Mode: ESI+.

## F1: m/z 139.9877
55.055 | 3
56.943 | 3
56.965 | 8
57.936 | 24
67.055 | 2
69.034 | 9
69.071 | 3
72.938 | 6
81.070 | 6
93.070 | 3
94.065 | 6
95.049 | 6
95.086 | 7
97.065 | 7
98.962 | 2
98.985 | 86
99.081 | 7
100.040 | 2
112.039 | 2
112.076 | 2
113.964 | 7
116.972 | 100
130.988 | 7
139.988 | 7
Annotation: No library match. Formula: undetermined. Elutes at 6.7 min.

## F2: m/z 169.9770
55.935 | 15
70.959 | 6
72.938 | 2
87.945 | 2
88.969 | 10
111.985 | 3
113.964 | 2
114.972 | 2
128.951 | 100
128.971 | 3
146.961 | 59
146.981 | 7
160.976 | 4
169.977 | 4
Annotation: Reads as inorganic or metal-containing ion. Elutes at 6.7 min.

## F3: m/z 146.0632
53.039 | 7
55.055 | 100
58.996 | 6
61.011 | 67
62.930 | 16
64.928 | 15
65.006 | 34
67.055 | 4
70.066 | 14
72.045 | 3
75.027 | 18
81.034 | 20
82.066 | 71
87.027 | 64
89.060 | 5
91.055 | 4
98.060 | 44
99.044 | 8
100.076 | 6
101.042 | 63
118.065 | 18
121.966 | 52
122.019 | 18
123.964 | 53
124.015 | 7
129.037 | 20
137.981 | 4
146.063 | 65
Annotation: Tentatively 5-methylsulfinylpentyl nitrile, C[S+]([O-])CCCCC#N (C6H11NOS, [M+H]+). Elutes at 6.8 min.
Annotated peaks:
146.063: C6H12NOS+ (precursor)
129.037: C6H9OS+ loss of NH3
101.042: C5H9S+ loss of CH3NO
100.076: C5H10NO+ loss of CH2S
98.060: C5H8NO+ loss of CH4S
87.027: C4H7S+ loss of C2H5NO
82.066: C5H8N+ loss of CH4OS
81.034: C5H5O+ loss of CH7NS
75.027: C3H7S+ loss of C3H5NO
70.066: C4H8N+ loss of C2H4OS
67.055: C5H7+ loss of CH5NOS
65.006: CH5OS+ loss of C5H7N
61.011: C2H5S+ loss of C4H7NO
58.996: C2H3S+ loss of C4H9NO
55.055: C4H7+ loss of C2H5NOS
53.039: C4H5+ loss of C2H7NOS
Structure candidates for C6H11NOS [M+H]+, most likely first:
5-methylsulfinylpentyl nitrile, C[S+]([O-])CCCCC#N: 0.54
none of these: 0.46

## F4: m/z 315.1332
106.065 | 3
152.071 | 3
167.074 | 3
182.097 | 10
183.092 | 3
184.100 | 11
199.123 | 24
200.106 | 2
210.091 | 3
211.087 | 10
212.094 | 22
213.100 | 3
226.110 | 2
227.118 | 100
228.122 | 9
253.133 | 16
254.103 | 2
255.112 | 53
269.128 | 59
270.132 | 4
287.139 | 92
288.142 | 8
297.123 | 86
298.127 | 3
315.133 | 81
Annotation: Tentatively C=CC1=C(C)C(=O)NC1=Cc1[nH]c(C=O)c(CCC(=O)O)c1C or a related isomer (C17H18N2O4, [M+H]+). Likely class: Tetrapyrroles and derivatives. Elutes at 6.8 min.
Annotated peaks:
315.133: C17H19N2O4+ (precursor)
297.123: C17H17N2O3+ loss of H2O
287.139: C16H19N2O3+ loss of CO
253.133: C16H17N2O+ loss of CH2O3
227.118: C14H15N2O+ loss of C3H4O3
211.087: C13H11N2O+
199.123: C13H15N2+
184.100: C12H12N2+•
182.097: C13H12N+
Structure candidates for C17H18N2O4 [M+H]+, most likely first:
C=CC1=C(C)C(=O)NC1=Cc1[nH]c(C=O)c(CCC(=O)O)c1C: 0.27
C=CC1=C(C)C(=Cc2[nH]c(C=O)c(CCC(=O)O)c2C)NC1=O: 0.23
none of these: 0.50

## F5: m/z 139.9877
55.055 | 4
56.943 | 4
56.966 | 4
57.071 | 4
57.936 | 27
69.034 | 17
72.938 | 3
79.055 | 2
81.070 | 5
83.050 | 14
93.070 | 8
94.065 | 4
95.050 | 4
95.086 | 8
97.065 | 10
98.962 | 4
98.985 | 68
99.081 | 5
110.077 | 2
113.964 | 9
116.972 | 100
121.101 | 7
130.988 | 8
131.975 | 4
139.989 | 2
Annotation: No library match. Formula: undetermined. Elutes at 6.9 min.

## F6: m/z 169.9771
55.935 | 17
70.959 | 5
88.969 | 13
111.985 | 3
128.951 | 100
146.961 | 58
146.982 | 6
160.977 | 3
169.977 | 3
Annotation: Reads as inorganic or metal-containing ion. Elutes at 6.9 min.

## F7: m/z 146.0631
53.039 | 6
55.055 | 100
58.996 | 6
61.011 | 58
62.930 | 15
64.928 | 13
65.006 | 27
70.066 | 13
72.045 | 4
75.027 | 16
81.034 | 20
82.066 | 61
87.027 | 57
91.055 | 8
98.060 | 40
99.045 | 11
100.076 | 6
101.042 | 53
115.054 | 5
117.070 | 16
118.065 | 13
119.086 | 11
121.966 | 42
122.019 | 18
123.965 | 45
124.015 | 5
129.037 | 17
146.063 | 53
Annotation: Tentatively 5-methylsulfinylpentyl nitrile, C[S+]([O-])CCCCC#N (C6H11NOS, [M+H]+). Elutes at 7.0 min.
Annotated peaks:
146.063: C6H12NOS+ (precursor)
129.037: C6H9OS+ loss of NH3
101.042: C5H9S+ loss of CH3NO
100.076: C5H10NO+ loss of CH2S
98.060: C5H8NO+ loss of CH4S
87.027: C4H7S+ loss of C2H5NO
82.066: C5H8N+ loss of CH4OS
81.034: C5H5O+ loss of CH7NS
75.027: C3H7S+ loss of C3H5NO
72.045: C3H6NO+ loss of C3H6S
70.066: C4H8N+ loss of C2H4OS
65.006: CH5OS+ loss of C5H7N
61.011: C2H5S+ loss of C4H7NO
58.996: C2H3S+ loss of C4H9NO
55.055: C4H7+ loss of C2H5NOS
53.039: C4H5+ loss of C2H7NOS
Structure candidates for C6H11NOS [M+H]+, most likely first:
5-methylsulfinylpentyl nitrile, C[S+]([O-])CCCCC#N: 0.53
none of these: 0.47

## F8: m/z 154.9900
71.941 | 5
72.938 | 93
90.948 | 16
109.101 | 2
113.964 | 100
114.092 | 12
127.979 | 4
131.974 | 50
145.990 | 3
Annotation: Reads as inorganic or metal-containing ion. Elutes at 7.0 min.

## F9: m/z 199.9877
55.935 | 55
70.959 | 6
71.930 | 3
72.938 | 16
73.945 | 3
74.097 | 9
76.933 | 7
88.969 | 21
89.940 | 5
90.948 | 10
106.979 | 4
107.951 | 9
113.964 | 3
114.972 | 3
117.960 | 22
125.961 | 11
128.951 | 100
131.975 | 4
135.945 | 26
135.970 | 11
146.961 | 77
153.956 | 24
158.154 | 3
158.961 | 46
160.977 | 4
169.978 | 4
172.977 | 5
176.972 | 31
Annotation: Reads as inorganic or metal-containing ion. Elutes at 7.1 min.

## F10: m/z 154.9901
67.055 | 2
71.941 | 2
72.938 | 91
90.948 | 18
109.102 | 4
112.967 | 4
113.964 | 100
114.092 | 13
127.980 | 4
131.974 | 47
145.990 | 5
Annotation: Reads as inorganic or metal-containing ion. Elutes at 7.2 min.

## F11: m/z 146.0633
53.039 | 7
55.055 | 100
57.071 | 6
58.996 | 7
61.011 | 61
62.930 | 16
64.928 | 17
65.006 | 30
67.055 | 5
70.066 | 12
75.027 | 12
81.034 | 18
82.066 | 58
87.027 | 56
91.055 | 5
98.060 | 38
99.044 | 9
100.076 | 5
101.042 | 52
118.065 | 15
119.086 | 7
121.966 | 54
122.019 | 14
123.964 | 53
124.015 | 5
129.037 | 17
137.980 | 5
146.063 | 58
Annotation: Tentatively 5-methylsulfinylpentyl nitrile, C[S+]([O-])CCCCC#N (C6H11NOS, [M+H]+). Elutes at 7.3 min.
Annotated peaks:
146.063: C6H12NOS+ (precursor)
129.037: C6H9OS+ loss of NH3
101.042: C5H9S+ loss of CH3NO
100.076: C5H10NO+ loss of CH2S
98.060: C5H8NO+ loss of CH4S
87.027: C4H7S+ loss of C2H5NO
82.066: C5H8N+ loss of CH4OS
81.034: C5H5O+ loss of CH7NS
75.027: C3H7S+ loss of C3H5NO
70.066: C4H8N+ loss of C2H4OS
67.055: C5H7+ loss of CH5NOS
65.006: CH5OS+ loss of C5H7N
61.011: C2H5S+ loss of C4H7NO
58.996: C2H3S+ loss of C4H9NO
57.071: C4H9+ loss of C2H3NOS
55.055: C4H7+ loss of C2H5NOS
53.039: C4H5+ loss of C2H7NOS
Structure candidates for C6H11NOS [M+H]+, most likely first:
5-methylsulfinylpentyl nitrile, C[S+]([O-])CCCCC#N: 0.54
none of these: 0.46

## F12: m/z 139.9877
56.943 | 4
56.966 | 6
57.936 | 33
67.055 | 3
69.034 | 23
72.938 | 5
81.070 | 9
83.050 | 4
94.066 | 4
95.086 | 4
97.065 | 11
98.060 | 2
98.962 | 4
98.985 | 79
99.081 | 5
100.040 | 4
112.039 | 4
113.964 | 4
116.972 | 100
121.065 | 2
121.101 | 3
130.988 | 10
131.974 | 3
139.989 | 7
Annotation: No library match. Formula: undetermined. Elutes at 7.3 min.

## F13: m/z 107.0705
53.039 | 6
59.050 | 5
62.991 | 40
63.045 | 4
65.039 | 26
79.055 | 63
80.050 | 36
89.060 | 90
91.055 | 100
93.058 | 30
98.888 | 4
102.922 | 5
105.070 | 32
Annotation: The ion is C4H11O3+. Much of the strong signal is not assigned to this ion. Elutes at 7.3 min.

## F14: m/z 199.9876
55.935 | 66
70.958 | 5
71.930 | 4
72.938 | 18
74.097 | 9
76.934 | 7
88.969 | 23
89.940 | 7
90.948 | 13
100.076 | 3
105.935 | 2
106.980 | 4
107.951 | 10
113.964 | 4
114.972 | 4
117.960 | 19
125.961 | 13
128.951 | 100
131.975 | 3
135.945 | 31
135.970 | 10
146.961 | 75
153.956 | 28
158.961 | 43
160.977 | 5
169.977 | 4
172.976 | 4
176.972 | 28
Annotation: Reads as inorganic or metal-containing ion. Elutes at 7.4 min.

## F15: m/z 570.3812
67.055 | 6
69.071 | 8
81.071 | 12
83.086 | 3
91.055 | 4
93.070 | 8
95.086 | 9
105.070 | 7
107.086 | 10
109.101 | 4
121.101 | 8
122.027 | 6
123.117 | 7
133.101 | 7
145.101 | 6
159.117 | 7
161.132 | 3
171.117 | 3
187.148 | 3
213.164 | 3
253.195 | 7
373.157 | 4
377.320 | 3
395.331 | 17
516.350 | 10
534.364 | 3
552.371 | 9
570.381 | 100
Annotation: Likely formula C31H55NO6S ([M+H]+, ion C31H56NO6S+). Elutes at 7.4 min.
Annotated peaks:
570.381: C31H56NO6S+ (precursor)
552.371: C31H54NO5S+ loss of H2O
516.350: C31H50NO3S+ loss of 3 H2O
395.331: C28H43O+
377.320: C28H41+
373.157: C17H27NO6S+•
253.195: C19H25+
213.164: C16H21+
187.148: C14H19+
171.117: C13H15+
161.132: C12H17+
159.117: C12H15+
145.101: C11H13+
133.101: C10H13+
123.117: C9H15+
122.027: C3H8NO2S+
121.101: C9H13+
109.101: C8H13+
107.086: C8H11+
105.070: C8H9+
95.086: C7H11+
93.070: C7H9+
91.055: C7H7+
83.086: C6H11+
81.071: C6H9+
69.071: C5H9+
67.055: C5H7+

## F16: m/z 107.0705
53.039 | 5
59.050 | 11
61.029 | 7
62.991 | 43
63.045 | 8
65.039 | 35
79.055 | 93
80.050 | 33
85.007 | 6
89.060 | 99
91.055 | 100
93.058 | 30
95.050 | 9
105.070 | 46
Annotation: The ion is C4H11O3+. Much of the strong signal is not assigned to this ion. Elutes at 7.5 min.

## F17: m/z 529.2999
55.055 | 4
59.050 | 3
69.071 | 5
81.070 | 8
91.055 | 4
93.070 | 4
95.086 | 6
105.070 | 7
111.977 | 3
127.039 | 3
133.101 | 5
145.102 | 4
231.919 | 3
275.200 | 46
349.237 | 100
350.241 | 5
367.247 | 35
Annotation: Best ion formula, uncertain: C27H45O10+. Elutes at 7.5 min.
Annotated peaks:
367.247: C21H35O5+
349.237: C21H33O4+
275.200: C18H27O2+
145.102: C11H13+
133.101: C10H13+
105.070: C8H9+
95.086: C7H11+
91.055: C7H7+
81.070: C6H9+
69.071: C5H9+

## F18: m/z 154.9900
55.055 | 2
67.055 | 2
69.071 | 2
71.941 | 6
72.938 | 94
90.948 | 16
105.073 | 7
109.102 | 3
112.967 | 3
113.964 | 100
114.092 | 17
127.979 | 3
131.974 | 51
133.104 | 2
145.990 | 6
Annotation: Reads as inorganic or metal-containing ion. Elutes at 7.5 min.

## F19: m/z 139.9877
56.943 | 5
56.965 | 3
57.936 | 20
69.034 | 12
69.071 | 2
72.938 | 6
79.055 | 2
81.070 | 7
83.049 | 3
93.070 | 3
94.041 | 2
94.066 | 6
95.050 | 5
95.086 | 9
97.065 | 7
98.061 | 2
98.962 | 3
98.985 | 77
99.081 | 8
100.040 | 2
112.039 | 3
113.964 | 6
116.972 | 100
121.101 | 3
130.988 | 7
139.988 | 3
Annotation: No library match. Formula: undetermined. Elutes at 7.6 min.

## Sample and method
Sample metadata: run type: pooled QC
Project: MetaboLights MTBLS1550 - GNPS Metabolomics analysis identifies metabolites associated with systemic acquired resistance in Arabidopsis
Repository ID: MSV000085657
